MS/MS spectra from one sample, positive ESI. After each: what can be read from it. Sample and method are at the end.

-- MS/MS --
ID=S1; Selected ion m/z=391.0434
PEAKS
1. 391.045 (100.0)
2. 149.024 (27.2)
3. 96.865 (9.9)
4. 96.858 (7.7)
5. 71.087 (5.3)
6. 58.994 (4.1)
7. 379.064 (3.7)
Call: Likely formula C16H16O9 ([M+K]+, ion C16H16KO9+). This ion alone may not settle the call. (p = 0.82).
Fragment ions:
71.087 = C5H11+
149.024 = C8H5O3+
391.045 = C16H16KO9+ precursor

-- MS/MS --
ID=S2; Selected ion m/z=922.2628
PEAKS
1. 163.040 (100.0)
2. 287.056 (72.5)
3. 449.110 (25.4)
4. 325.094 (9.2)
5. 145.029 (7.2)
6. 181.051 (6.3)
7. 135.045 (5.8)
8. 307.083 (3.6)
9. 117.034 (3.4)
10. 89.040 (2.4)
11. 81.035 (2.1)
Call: Tentatively O=C(C=Cc1ccc(O)c(O)c1)OCC1OC(OC2C(Oc3c(-c4ccc(O)cc4)oc4cc(OC5OC(CO)C(O)C(O)C5O)cc(O)c4c3=O)OCC(O)C2O)C(O)C(O)C1O or a related isomer (C41H44O23, [M+NH4]+). (p = 0.50).
Fragment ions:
135.045 = C8H7O2+
145.029 = C9H5O2+
163.040 = C9H7O3+
181.051 = C9H9O4+
287.056 = C15H11O6+
325.094 = C15H17O8+
449.110 = C21H21O11+
Chance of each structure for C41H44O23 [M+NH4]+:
O=C(C=Cc1ccc(O)c(O)c1)OCC1OC(OC2C(Oc3c(-c4ccc(O)cc4)oc4cc(OC5OC(CO)C(O)C(O)C5O)cc(O)c4c3=O)OCC(O)C2O)C(O)C(O)C1O 0.26
other 0.74

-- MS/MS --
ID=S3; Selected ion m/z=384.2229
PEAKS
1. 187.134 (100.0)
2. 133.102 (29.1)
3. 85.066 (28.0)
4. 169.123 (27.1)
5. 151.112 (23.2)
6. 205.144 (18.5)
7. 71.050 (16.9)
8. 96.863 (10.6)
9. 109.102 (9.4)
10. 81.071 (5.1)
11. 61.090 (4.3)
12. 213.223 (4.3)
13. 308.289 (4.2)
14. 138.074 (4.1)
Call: Likely formula C16H30O9 ([M+NH4]+, ion C16H34NO9+). (p = 0.86).
Fragment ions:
71.050 = C4H7O+
81.071 = C6H9+
85.066 = C5H9O+
109.102 = C8H13+
133.102 = C10H13+
151.112 = C10H15O+
169.123 = C10H17O2+
187.134 = C10H19O3+
205.144 = C10H21O4+
213.223 = C14H29O+

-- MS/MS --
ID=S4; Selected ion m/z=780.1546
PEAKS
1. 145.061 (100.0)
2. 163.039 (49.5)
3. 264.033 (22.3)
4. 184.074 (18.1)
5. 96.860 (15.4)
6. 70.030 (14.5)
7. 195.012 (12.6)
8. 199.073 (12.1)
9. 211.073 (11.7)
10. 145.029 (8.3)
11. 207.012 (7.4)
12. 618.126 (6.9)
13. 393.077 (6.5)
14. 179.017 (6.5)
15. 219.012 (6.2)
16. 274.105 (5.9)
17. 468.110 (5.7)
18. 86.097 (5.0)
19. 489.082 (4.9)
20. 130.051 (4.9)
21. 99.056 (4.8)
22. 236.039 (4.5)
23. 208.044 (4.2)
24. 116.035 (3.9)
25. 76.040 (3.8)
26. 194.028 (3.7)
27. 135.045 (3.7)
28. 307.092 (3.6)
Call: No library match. Formula: undetermined. Small ions: 145.061 C5H9N2O3+, 86.097 C5H12N+, 70.030 C3H4NO+.

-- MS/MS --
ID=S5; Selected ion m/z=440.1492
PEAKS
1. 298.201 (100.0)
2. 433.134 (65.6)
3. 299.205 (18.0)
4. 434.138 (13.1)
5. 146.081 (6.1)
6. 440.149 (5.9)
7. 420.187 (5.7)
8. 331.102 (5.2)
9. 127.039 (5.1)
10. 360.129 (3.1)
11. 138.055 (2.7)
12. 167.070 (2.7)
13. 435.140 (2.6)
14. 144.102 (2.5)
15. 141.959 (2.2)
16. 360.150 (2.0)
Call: Tentative composition C19H26N3O7S+. This scan alone may not settle the call. Some main peaks are unassigned, so the spectrum may be mixed.

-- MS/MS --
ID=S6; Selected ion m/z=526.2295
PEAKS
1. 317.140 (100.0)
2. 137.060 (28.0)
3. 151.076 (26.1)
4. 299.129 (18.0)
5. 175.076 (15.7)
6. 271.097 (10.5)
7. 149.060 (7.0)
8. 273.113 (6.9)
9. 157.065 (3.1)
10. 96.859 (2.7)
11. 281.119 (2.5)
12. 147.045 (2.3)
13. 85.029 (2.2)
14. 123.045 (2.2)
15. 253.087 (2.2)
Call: Tentatively 4,7'-Epoxy-3'-methoxy-4',5,9,9'-lignanetetrol 9'-glucoside, COc1cc(C2Oc3c(O)cc(CCCO)cc3C2COC2OC(CO)C(O)C(O)C2O)ccc1O or a related isomer (C25H32O11, [M+NH4]+). Class: 2-arylbenzofuran flavonoids. (p = 0.52).
Fragment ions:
137.060 = C8H9O2+
149.060 = C9H9O2+
151.076 = C9H11O2+
175.076 = C11H11O2+
271.097 = C16H15O4+
273.113 = C16H17O4+
299.129 = C18H19O4+
317.140 = C18H21O5+
Chance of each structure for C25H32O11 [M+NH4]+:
4,7'-Epoxy-3'-methoxy-4',5,9,9'-lignanetetrol 9'-glucoside, COc1cc(C2Oc3c(O)cc(CCCO)cc3C2COC2OC(CO)C(O)C(O)C2O)ccc1O 0.28
Massonianoside D, COc1cc(C2Oc3c(O)cc(CCCO)cc3C2CO)ccc1OC1OC(CO)C(O)C(O)C1O 0.04
other 0.68

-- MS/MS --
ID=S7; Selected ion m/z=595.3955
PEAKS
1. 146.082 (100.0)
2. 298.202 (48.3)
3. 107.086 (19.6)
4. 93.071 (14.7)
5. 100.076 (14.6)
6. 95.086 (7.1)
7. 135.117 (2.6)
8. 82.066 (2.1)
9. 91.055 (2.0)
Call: Tentative composition C32H55N2O8+. (p = 0.86).
Fragment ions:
93.071 = C7H9+
95.086 = C7H11+
100.076 = C5H10NO+
107.086 = C8H11+
146.082 = C6H12NO3+
298.202 = C16H28NO4+
Chance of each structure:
COC(=O)C1CC(OC2CCCCCCC2C2CC=C(OCCCOC(=O)NC(C(=O)O)C(C)(C)C)CCCC2)CN1 as [M+H]+ 0.19
CCC=CC(C)=CC1CC(C)CC=CCCC(OC(C)=O)C(OC(N)=O)CCC(C)CC(OC(C)=O)C(C)C(=O)O1 as [M+NH4]+ 0.03
other 0.78

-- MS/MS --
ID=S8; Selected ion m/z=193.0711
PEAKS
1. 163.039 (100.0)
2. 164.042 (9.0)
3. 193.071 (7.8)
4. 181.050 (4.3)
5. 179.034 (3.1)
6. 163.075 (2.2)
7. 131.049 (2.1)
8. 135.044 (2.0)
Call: The ion is C7H13O6+. This scan alone may not settle the call. Some main peaks are unassigned, so the spectrum may be mixed.
